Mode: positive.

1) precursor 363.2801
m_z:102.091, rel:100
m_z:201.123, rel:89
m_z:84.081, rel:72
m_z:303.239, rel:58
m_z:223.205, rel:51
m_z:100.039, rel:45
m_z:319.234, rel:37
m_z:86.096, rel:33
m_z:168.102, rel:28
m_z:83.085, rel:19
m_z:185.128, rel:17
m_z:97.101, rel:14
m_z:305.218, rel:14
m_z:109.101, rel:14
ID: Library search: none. No confident formula. By mass alone: 109.101 C8H13+, 100.039 C4H6NO2+, 97.101 C7H13+, 86.096 C5H12N+, 84.081 C5H10N+, 83.085 C6H11+. Possible markers: 86.096 (leucine or isoleucine immonium), 84.081 (lysine or pipecolate immonium). tR 11.1 min.

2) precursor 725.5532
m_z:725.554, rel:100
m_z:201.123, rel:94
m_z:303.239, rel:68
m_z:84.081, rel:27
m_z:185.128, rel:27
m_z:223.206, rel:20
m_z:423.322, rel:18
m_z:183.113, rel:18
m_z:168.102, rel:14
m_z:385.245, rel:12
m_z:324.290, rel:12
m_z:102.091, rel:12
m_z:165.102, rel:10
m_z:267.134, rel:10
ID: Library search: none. No confident formula. By mass alone: 84.081 C5H10N+. Possible markers: 84.081 (lysine or pipecolate immonium). tR 11.1 min.

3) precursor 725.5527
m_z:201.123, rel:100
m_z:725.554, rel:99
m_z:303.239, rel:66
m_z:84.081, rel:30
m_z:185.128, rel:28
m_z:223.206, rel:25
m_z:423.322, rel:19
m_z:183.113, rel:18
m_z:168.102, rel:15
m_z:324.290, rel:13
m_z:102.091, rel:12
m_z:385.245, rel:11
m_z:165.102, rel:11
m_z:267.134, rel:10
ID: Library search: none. No confident formula. By mass alone: 84.081 C5H10N+. Possible markers: 84.081 (lysine or pipecolate immonium). tR 11.1 min.

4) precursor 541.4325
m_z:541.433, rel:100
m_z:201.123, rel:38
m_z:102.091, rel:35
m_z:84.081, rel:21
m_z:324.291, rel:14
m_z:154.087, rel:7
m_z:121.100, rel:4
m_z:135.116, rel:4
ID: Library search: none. Tentative formulas, best first: C29H57N4O5+ (93% of fragment height). By mass alone: 154.087 C8H12NO2+, 135.116 C10H15+, 84.081 C5H10N+. Possible markers: 84.081 (lysine or pipecolate immonium). tR 11.1 min.

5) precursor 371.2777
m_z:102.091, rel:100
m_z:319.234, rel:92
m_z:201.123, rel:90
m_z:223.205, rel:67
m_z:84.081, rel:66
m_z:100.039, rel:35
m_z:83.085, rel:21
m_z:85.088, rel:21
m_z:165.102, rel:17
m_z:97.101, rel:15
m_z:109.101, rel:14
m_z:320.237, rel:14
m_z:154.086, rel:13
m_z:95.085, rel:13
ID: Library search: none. No confident formula. By mass alone: 109.101 C8H13+, 100.039 C4H6NO2+, 97.101 C7H13+, 95.085 C7H11+, 84.081 C5H10N+, 83.085 C6H11+. Possible markers: 84.081 (lysine or pipecolate immonium). tR 11.1 min.

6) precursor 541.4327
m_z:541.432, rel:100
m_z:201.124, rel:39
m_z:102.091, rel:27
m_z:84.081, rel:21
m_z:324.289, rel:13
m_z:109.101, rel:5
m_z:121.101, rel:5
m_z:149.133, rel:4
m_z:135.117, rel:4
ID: Tentative composition C29H57N4O5+. Confidence 0.69. tR 11.1 min.
Assigned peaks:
- m/z 84.081 C5H10N+
- m/z 102.091 C5H12NO+
- m/z 109.101 C8H13+
- m/z 121.101 C9H13+
- m/z 135.117 C10H15+
- m/z 149.133 C11H17+
- m/z 324.289 C20H38NO2+
- m/z 541.432 precursor

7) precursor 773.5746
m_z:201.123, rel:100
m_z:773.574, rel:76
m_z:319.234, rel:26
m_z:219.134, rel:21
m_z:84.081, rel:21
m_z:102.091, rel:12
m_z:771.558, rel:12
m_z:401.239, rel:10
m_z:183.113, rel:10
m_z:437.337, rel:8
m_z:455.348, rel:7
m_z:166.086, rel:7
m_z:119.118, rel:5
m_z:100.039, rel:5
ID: Ion C39H77N6O9+, likely [M+H]+ of C39H76N6O9; structure open. Class: Fatty Acyls. Confidence 0.89. tR 11.1 min.
Assigned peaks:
- m/z 84.081 C5H10N+
- m/z 100.039 C4H6NO2+
- m/z 102.091 C5H12NO+
- m/z 119.118 C5H15N2O+
- m/z 166.086 C9H12NO2+
- m/z 183.113 C9H15N2O2+
- m/z 319.234 C14H31N4O4+
- m/z 401.239 C18H33N4O6+
- m/z 437.337 C25H45N2O4+
- m/z 455.348 C25H47N2O5+
- m/z 773.574 precursor
Ranked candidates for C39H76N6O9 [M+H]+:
- NCCCCCN(O)C(=O)CCC(=O)NCCCCCN(O)C(=O)CCC(=O)NCCCCCN(O)C(=O)CCCCCCCCCCCCCCCO (in silico), p=0.16
- other, p=0.84

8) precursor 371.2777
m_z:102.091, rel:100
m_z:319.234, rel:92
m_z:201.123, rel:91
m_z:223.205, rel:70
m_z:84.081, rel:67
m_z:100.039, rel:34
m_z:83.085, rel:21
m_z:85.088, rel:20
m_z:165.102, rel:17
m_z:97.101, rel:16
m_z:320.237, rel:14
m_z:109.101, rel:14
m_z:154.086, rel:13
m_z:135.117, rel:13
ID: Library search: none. No confident formula. By mass alone: 135.117 C10H15+, 109.101 C8H13+, 100.039 C4H6NO2+, 97.101 C7H13+, 84.081 C5H10N+, 83.085 C6H11+. Possible markers: 84.081 (lysine or pipecolate immonium). tR 11.1 min.

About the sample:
Organism or sample type: Tenacibaculum
Mass spectrometer: impact II
Medium: agar
Strain: Cn-5-1
Extract: Wet
Project: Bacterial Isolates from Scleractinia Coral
